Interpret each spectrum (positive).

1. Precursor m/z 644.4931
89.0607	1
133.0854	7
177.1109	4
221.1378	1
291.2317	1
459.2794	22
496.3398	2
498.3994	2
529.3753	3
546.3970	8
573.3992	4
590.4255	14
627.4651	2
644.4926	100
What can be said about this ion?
Tentatively CCCCCCCCCCCCOCCOCCOCCOCCOCCOCCOCCOCCOCCOCCO or a related isomer (C32H66O11, [M+NH4]+). RT 1.4 min.

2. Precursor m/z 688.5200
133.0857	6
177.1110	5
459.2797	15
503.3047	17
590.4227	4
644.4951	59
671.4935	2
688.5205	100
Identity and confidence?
Ion formula probably C34H74NO12+. This scan alone may not settle the call. RT 1.4 min.

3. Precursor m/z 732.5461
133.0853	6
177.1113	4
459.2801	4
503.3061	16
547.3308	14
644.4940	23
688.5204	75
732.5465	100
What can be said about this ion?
Ion formula probably C36H78NO13+. This scan alone may not settle the call. RT 1.4 min.

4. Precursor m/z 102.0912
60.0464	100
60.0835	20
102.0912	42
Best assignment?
Ion formula probably C5H12NO+. Much of the strong signal is not assigned to this ion. RT 1.4 min.

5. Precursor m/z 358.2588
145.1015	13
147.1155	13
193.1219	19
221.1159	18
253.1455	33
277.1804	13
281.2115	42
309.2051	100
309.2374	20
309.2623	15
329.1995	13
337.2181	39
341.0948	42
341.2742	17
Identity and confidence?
Ion formula probably C19H36NO5+. RT 1.4 min.

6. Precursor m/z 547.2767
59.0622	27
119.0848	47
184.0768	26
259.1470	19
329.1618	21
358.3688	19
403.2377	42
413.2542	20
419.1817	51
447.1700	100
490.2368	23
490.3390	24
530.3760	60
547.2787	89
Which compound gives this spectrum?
Small ions: 119.0848 C9H11+. RT 1.4 min.

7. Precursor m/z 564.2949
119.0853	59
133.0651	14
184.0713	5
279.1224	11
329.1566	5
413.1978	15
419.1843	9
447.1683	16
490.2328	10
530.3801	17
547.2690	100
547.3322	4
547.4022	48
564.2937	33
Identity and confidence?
Precursor loses NH3 to 547.2690. Small ions: 119.0853 C9H11+. RT 1.4 min.

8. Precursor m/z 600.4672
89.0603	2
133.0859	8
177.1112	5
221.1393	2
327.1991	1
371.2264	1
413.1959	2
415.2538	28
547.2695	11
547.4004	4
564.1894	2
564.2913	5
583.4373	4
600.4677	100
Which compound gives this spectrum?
Tentatively Polidocanol, CCCCCCCCCCCCOCCOCCOCCOCCOCCOCCOCCOCCOCCO or a related isomer (C30H62O10, [M+NH4]+). This scan alone may not settle the call. RT 1.4 min.
Fragment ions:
  89.0603 C4H9O2+
  133.0859 C6H13O3+
  221.1393 C10H21O5+
  371.2264 C16H35O9+
  415.2538 C18H39O10+
  600.4677 C30H66NO10+ precursor
Possible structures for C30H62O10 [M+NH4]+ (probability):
  Polidocanol, CCCCCCCCCCCCOCCOCCOCCOCCOCCOCCOCCOCCOCCO (62%)
  not listed (38%)

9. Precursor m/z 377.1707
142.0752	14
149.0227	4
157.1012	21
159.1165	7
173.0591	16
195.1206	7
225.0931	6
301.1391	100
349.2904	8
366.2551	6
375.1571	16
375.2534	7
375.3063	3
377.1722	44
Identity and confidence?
Small ions: 159.1165 C12H15+, 157.1012 C12H13+. RT 1.5 min.

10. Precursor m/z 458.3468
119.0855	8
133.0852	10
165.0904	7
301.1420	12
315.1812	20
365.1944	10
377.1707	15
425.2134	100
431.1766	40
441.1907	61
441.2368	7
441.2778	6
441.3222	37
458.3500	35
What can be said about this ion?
The ion is C25H48NO6+. This scan alone may not settle the call. Much of the strong signal is not assigned to this ion. RT 1.5 min.

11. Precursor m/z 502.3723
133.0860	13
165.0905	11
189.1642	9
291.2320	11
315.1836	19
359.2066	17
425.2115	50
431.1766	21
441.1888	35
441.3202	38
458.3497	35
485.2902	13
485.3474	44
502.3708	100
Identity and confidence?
Ion formula probably C27H52NO7+. RT 1.5 min.
Fragment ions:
  165.0905 C10H13O2+
  189.1642 C14H21+
  359.2066 C18H31O7+
  441.3202 C25H45O6+ (loss of C2H7NO)
  458.3497 C25H48NO6+ (loss of C2H4O)
  485.3474 C27H49O7+ (loss of NH3)
  502.3708 C27H52NO7+ precursor

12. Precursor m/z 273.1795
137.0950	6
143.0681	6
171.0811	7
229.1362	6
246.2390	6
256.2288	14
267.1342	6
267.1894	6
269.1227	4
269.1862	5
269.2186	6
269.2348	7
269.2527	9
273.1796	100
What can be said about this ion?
Unknown. RT 1.5 min.

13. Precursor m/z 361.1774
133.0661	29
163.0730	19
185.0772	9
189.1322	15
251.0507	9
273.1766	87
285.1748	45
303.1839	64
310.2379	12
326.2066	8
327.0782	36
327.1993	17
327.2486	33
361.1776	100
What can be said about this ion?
Ion formula probably C22H26NaO3+. This ion alone may not settle the call. Much of the strong signal is not assigned to this ion. RT 1.5 min.

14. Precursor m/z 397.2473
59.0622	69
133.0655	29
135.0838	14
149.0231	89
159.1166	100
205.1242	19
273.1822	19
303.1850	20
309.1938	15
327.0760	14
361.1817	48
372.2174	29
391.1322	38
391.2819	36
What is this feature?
Ion formula probably C24H33N2O3+. RT 1.5 min.

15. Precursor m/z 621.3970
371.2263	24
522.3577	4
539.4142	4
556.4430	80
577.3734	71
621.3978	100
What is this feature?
The ion is C30H62KO10+. This ion alone may not settle the call. RT 1.5 min.
Fragment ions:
  371.2263 C16H35O9+
  539.4142 C28H59O9+ (loss of C2H3KO)
  577.3734 C28H58KO9+ (loss of C2H4O)
  621.3978 C30H62KO10+ precursor

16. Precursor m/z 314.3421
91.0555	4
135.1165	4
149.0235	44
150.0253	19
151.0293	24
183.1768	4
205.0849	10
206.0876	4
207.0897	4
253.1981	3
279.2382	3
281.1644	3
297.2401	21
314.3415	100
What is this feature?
Ion formula probably C20H44NO+. Possibly formed in the source. Much of the strong signal is not assigned to this ion. RT 1.5 min.

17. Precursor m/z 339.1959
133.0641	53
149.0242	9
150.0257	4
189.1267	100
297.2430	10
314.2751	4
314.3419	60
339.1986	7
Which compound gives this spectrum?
Ion formula probably C22H27O3+. RT 1.5 min.
Fragment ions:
  133.0641 C9H9O+
  149.0242 C8H5O3+
  189.1267 C13H17O+
  339.1986 C22H27O3+ precursor

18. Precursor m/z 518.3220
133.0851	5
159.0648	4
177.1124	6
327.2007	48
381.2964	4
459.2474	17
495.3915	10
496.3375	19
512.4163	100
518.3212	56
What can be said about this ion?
The ion is C24H50NNaO7P+. RT 1.6 min.

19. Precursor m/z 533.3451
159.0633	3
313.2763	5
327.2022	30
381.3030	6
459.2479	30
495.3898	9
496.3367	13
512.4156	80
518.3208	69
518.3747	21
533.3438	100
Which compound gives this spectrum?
Ion formula probably C26H54KO8+. This ion alone may not settle the call. RT 1.6 min.

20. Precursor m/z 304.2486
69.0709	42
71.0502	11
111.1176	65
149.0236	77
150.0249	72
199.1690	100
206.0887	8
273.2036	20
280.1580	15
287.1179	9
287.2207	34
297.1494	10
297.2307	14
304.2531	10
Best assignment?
Ion formula probably C16H34NO4+. RT 1.6 min.
Fragment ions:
  69.0709 C5H9+
  111.1176 C8H15+
  199.1690 C12H23O2+
  287.2207 C16H31O4+ (loss of NH3)
Possible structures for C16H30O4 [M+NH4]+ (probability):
  2,2,4-Trimethyl-1,3-pentadienol diisobutyrate, CC(C)C(=O)OCC(C)(C)C(OC(=O)C(C)C)C(C)C (30%)
  2,4,4-trimethylpentane-1,3-diyl bis(2-methylpropanoate), CC(C)C(=O)OCC(C)C(OC(=O)C(C)C)C(C)(C)C (6%)
  not listed (64%)

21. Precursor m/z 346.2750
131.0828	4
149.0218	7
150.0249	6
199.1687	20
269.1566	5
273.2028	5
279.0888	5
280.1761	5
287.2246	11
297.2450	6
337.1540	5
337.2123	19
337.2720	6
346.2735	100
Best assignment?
Ion formula probably C22H36NO2+. RT 1.6 min.

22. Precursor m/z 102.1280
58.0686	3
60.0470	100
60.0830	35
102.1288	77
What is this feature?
Ion formula probably C6H16N+. Much of the strong signal is not assigned to this ion. RT 1.6 min.

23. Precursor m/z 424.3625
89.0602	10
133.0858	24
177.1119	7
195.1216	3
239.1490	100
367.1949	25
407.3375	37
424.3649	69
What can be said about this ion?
Likely Laureth-5, CCCCCCCCCCCCOCCOCCOCCOCCOCCO or a close isomer (C22H46O6, [M+NH4]+). RT 1.6 min.
Fragment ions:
  239.1490 C10H23O6+
  407.3375 C22H47O6+ (loss of NH3)
  424.3649 C22H50NO6+ precursor
Possible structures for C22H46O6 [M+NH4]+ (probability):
  Laureth-5, CCCCCCCCCCCCOCCOCCOCCOCCOCCO (78%)
  CCCCCCCCCCC(C)OCCOCCOCCOCCOCCO (4%)
  not listed (18%)

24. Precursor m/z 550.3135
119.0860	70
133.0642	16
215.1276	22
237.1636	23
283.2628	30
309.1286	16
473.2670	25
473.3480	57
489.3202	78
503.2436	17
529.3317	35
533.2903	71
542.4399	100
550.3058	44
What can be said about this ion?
Precursor loses NH3 to 533.2903. Small ions: 119.0860 C9H11+. RT 1.6 min.

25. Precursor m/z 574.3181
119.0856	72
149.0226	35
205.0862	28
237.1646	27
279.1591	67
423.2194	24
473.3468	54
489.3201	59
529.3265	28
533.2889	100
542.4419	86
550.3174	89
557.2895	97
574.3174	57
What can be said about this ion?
Small ions: 119.0856 C9H11+. RT 1.6 min.

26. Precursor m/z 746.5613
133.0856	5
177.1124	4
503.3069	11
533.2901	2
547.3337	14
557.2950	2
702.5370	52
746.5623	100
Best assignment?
Ion formula probably C37H80NO13+. This scan alone may not settle the call. RT 1.7 min.

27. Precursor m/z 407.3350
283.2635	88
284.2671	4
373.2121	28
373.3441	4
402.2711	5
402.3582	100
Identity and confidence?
Ion formula probably C22H47O6+. This scan alone may not settle the call. Much of the strong signal is not assigned to this ion. RT 1.7 min.

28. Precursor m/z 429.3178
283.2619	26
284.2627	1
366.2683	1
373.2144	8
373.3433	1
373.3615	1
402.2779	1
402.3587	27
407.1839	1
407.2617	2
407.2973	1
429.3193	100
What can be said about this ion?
The ion is C22H46NaO6+. This ion alone may not settle the call. RT 1.7 min.

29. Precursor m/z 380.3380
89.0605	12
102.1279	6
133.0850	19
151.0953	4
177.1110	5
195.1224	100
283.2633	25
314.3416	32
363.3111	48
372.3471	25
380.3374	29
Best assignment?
Likely 3,6,9,12-Tetraoxatetracosan-1-ol, CCCCCCCCCCCCOCCOCCOCCOCCO or a close isomer (C20H42O5, [M+NH4]+). Class: Organooxygen compounds. RT 1.7 min.
Fragment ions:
  195.1224 C8H19O5+
  283.2633 C18H35O2+ (loss of C2H11NO3)
  363.3111 C20H43O5+ (loss of NH3)
  380.3374 C20H46NO5+ precursor
Possible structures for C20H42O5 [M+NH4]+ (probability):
  3,6,9,12-Tetraoxatetracosan-1-ol, CCCCCCCCCCCCOCCOCCOCCOCCO (76%)
  2-[2-[2-[2-(3-methylundecoxy)ethoxy]ethoxy]ethoxy]ethanol, CCCCCCCCC(C)CCOCCOCCOCCOCCO (4%)
  not listed (20%)

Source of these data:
Source: Mus musculus
Genotype: wild type
Time: 1 year old
Material: retinal tissue
Title: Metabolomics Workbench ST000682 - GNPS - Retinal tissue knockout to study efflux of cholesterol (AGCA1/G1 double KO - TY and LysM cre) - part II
